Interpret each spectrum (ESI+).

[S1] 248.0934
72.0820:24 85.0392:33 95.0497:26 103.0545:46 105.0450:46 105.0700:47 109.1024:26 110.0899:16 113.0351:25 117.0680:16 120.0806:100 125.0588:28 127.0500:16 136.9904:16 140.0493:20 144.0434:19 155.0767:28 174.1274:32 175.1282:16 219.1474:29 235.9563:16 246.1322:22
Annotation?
Fragments with one fitting formula: 120.0806 C8H10N+, 105.0700 C8H9+, 103.0545 C8H7+, 95.0497 C6H7O+. Often a marker: 120.0806 (phenylalanine immonium); isomers are possible. Formula candidates: C13H14NO4+ (40% of fragment height). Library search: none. It comes off at 2.9 min.

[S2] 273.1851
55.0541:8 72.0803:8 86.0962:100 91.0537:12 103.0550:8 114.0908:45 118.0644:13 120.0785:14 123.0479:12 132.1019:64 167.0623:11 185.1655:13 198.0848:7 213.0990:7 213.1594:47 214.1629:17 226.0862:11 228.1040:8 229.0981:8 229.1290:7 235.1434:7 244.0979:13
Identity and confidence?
Fragments with one fitting formula: 103.0550 C8H7+, 91.0537 C7H7+, 86.0962 C5H12N+, 72.0803 C4H10N+, 55.0541 C4H7+. Often a marker: 86.0962 (leucine or isoleucine immonium); isomers are possible. No confident formula. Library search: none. It comes off at 3.0 min.

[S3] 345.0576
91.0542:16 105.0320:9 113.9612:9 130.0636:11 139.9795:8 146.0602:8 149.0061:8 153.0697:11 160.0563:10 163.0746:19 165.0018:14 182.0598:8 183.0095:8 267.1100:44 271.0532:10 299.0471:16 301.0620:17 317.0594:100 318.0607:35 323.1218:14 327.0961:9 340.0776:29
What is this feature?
Ion formula probably C18H14ClO5+. A better scan would help confirm this. It comes off at 3.1 min.

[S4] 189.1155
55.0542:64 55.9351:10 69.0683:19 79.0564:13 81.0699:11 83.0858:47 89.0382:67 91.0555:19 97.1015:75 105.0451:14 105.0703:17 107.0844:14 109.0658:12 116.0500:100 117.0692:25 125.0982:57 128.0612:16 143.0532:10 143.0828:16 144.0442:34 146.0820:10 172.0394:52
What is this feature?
Neutral losses: CH2O2 + H2O to 125.0982. Fragments with one fitting formula: 117.0692 C9H9+, 116.0500 C8H6N+, 97.1015 C7H13+, 83.0858 C6H11+, 81.0699 C6H9+, 55.0542 C4H7+. Formula candidates: C10H13N4+ (60% of fragment height). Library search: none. It comes off at 2.9 min.

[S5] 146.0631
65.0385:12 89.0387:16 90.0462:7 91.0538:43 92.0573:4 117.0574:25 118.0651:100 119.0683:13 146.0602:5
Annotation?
No confident formula. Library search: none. It comes off at 3.1 min.

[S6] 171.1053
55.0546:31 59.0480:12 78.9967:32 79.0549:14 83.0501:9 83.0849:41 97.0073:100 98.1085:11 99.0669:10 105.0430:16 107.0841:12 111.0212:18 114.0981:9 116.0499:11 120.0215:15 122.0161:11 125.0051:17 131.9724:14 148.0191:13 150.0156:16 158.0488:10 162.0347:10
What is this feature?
Fragments with one fitting formula: 116.0499 C8H6N+. No confident formula. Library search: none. It comes off at 2.9 min.

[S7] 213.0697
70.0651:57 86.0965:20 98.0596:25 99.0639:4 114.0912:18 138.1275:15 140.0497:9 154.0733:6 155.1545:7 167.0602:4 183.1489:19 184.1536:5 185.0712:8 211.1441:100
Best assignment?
Fragments with one fitting formula: 86.0965 C5H12N+, 70.0651 C4H8N+. Often a marker: 86.0965 (leucine or isoleucine immonium), 70.0651 (proline immonium); isomers are possible. No confident formula. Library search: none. It comes off at 2.9 min.

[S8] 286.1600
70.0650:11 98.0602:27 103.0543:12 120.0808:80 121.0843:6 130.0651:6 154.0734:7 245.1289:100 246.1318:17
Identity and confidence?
Ion formula probably C16H20N3O2+. It comes off at 3.0 min.
Fragment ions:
- 70.0650 = C4H8N+
- 98.0602 = C5H8NO+ (C11H12N2O lost)
- 103.0543 = C8H7+ (C8H13N3O2 lost)
- 120.0808 = C8H10N+ (C8H10N2O2 lost)
- 130.0651 = C9H8N+ (C7H12N2O2 lost)
- 245.1289 = C14H17N2O2+ (C2H3N lost)

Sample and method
Mass spectrometer: Xevo G2 Q-Tof
Sample metadata: run type: medium control
Data set: Stachybotrys at
Repository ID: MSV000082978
